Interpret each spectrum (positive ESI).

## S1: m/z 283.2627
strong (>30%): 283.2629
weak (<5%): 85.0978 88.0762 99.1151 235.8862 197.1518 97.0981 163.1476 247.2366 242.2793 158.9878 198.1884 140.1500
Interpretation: Composition C18H35O2+; not identified further. This scan alone may not settle the call. Eluted at 7.4 min.

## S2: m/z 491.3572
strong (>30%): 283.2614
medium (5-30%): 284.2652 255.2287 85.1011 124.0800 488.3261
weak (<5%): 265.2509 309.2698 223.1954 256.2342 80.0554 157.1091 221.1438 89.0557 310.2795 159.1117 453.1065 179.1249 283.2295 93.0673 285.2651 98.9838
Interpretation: Tentative composition C26H51O8+. Confidence 0.83. Eluted at 7.4 min.
Structure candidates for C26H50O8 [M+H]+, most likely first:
  CCCCCCCCCCCCCCCCC(CC)C(=O)OC1(O)OC(CO)C(O)C(O)C1O 0.07
  CCCCCCCCCCCCCCCC(=O)OCCOCCOCCOCCOCC(=O)O 0.06
  something else 0.87
Fragment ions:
  m/z 85.1011 C6H13+
  m/z 265.2509 C18H33O+
  m/z 283.2614 C18H35O2+

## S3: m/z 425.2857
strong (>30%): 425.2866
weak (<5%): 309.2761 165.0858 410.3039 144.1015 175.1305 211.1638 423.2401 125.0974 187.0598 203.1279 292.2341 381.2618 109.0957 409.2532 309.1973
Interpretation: Tentative composition C22H42NaO6+. This scan alone may not settle the call. Eluted at 7.5 min.

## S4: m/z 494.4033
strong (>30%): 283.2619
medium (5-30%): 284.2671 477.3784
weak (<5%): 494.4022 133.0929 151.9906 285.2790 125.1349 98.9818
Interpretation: Composition C26H56NO7+; not identified further. Much of the strong signal is not assigned to this ion. Eluted at 7.5 min.

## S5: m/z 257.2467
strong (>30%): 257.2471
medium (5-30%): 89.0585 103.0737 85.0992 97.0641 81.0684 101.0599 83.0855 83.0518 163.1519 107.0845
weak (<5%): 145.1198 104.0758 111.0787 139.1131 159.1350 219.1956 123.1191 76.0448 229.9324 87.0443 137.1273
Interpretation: Composition C16H33O2+; not identified further. Eluted at 7.6 min.

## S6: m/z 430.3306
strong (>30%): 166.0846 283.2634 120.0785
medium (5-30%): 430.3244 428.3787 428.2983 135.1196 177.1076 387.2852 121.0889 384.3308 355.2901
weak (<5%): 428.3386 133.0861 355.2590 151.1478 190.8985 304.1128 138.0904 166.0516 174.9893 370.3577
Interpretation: Composition C27H44NO3+; not identified further. This scan alone may not settle the call. Confidence 0.96. Eluted at 7.6 min.
Fragment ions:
  m/z 138.0904 C8H12NO+
  m/z 151.1478 C11H19+
  m/z 283.2634 C18H35O2+

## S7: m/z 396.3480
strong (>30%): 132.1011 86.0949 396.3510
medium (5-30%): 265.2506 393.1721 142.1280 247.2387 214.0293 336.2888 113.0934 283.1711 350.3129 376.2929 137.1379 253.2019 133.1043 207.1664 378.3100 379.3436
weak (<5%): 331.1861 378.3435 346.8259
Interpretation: Tentatively the lipid FA 18:1 amide of leucine (C24H45NO3, [M+H]+). This scan alone may not settle the call. Confidence 0.54. Eluted at 7.6 min.
Fragment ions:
  m/z 132.1011 C6H14NO2+
  m/z 265.2506 C18H33O+
  m/z 336.2888 C21H38NO2+ (C3H8O lost)
  m/z 396.3510 C24H46NO3+ precursor

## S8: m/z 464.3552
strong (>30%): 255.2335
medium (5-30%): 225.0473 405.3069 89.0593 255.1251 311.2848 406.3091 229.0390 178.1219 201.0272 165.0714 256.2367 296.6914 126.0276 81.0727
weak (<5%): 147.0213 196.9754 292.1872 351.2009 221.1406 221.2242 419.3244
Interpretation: Tentative composition C24H50NO7+. This scan alone may not settle the call. Eluted at 7.6 min.

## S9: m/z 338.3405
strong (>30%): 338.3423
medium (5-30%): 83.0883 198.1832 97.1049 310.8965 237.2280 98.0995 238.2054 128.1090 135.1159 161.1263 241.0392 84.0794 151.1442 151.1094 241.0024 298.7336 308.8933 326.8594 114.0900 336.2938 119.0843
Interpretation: Composition C22H44NO+; not identified further. This scan alone may not settle the call. Eluted at 7.7 min.

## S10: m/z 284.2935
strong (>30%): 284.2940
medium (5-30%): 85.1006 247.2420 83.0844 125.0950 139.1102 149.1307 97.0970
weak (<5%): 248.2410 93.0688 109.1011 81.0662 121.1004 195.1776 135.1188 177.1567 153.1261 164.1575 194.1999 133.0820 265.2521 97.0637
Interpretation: Tentative composition C18H38NO+. Eluted at 7.7 min.

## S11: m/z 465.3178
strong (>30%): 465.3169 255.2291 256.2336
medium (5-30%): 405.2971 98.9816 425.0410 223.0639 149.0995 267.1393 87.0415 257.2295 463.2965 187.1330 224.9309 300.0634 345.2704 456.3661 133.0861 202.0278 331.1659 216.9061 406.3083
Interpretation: Tentative composition C25H46NaO6+. This scan alone may not settle the call. Eluted at 7.7 min.

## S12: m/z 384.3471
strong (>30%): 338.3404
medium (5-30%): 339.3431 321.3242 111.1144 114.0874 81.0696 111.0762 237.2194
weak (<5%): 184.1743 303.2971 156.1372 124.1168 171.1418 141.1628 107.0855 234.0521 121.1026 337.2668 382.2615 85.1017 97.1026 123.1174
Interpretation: C23H46NO3+; most likely C23H45NO3 as [M+H]+. No structure assigned. Confidence 0.76. Eluted at 7.7 min.
Fragment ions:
  m/z 81.0696 C6H9+
  m/z 156.1372 C9H18NO+
  m/z 237.2194 C16H29O+
  m/z 338.3404 C22H44NO+ (CH2O2 lost)

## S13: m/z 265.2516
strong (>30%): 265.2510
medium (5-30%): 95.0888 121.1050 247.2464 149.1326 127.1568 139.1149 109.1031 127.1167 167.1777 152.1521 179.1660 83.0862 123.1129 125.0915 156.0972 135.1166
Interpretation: Tentative composition C18H33O+. Eluted at 7.7 min.

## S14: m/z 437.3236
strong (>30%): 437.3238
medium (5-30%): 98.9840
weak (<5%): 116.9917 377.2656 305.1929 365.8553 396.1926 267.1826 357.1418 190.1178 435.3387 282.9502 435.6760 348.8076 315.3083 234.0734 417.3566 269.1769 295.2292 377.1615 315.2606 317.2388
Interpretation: Tentative composition C24H46NaO5+. Another ion of the same compound would help confirm this. Confidence 0.61. Eluted at 7.7 min.
Fragment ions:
  m/z 377.2656 C21H38NaO4+ (C3H8O lost)
  m/z 437.3238 C24H46NaO5+ precursor

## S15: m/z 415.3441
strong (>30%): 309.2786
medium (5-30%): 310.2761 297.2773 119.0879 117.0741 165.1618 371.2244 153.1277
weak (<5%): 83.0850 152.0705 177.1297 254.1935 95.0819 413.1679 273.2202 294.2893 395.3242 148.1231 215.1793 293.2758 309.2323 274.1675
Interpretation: Tentatively 2-[2-(2-hydroxyethoxy)ethoxy]ethyl (Z)-octadec-9-enoate, CCCCCCCCC=CCCCCCCCC(=O)OCCOCCOCCO or a related isomer (C24H46O5, [M+H]+). Class: Fatty Acyls. This scan alone may not settle the call. Confidence 0.53. Eluted at 7.7 min.
Structure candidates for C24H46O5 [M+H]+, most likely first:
  2-[2-(2-hydroxyethoxy)ethoxy]ethyl (Z)-octadec-9-enoate, CCCCCCCCC=CCCCCCCCC(=O)OCCOCCOCCO 0.53
  something else 0.47
Fragment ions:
  m/z 83.0850 C6H11+
  m/z 153.1277 C10H17O+
  m/z 297.2773 C19H37O2+
  m/z 309.2786 C20H37O2+

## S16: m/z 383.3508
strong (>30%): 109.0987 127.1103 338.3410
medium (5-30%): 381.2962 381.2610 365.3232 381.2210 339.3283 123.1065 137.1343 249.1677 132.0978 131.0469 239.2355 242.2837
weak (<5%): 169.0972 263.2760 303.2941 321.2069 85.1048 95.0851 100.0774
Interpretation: Tentative composition C24H47O3+. Much of the strong signal is not assigned to this ion. Eluted at 7.8 min.

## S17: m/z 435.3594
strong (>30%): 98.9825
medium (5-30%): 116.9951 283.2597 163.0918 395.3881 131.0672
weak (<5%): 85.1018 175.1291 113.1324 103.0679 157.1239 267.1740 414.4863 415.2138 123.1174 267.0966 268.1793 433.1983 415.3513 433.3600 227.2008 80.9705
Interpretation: Composition C24H52O4P+; not identified further. This scan alone may not settle the call. Much of the strong signal is not assigned to this ion. Eluted at 7.8 min.

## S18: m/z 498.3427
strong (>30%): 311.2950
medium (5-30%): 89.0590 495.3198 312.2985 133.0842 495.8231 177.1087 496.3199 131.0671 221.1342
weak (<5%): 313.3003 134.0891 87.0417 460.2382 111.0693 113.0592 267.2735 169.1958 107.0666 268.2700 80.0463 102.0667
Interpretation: Tentative composition C27H48NO7+. This spectrum alone may not be enough to confirm it. Confidence 0.70. Eluted at 7.8 min.
Fragment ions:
  m/z 311.2950 C20H39O2+

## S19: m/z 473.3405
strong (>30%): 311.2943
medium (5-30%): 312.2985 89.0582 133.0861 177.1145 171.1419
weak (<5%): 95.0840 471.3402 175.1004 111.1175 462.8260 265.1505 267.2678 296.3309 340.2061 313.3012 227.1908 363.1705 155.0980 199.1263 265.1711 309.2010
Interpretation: Tentatively Phylloquinone, CC(=CCC1=C(C)C(=O)c2ccccc2C1=O)CCCC(C)CCCC(C)CCCC(C)C or a related isomer (C31H46O2, [M+Na]+). This scan alone may not settle the call. Confidence 0.51. Eluted at 7.9 min.
Structure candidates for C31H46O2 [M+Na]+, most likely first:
  Phylloquinone, CC(=CCC1=C(C)C(=O)c2ccccc2C1=O)CCCC(C)CCCC(C)CCCC(C)C 0.51
  something else 0.49
Fragment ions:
  m/z 311.2943 C20H39O2+

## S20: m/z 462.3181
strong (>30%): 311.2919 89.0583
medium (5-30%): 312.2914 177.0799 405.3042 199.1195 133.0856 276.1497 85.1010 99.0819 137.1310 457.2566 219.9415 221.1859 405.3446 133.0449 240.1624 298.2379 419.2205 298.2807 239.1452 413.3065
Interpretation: Tentative composition C27H44NO5+. This scan alone may not settle the call. Eluted at 7.9 min.

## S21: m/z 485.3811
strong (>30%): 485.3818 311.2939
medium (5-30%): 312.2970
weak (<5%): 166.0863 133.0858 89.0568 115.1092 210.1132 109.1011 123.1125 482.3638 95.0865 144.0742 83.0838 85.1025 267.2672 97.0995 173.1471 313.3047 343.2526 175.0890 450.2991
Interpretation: Tentative composition C28H53O6+. This scan alone may not settle the call. Confidence 0.75. Eluted at 7.9 min.
Fragment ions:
  m/z 109.1011 C8H13+
  m/z 311.2939 C20H39O2+
  m/z 485.3818 C28H53O6+ precursor

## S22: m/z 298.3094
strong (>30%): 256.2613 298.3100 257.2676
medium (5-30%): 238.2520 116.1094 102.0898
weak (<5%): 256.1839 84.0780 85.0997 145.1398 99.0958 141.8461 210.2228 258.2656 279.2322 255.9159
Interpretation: Composition C19H40NO+; not identified further. This scan alone may not settle the call. Eluted at 7.9 min.

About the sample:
Organism or sample type: Homo sapiens
Acquired on: maXis impact HD
Material: stool (fecal swab)
Extract: 90% ethanol-water
Method: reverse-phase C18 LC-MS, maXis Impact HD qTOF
Project: American Gut Phase 1 - Metabolomics
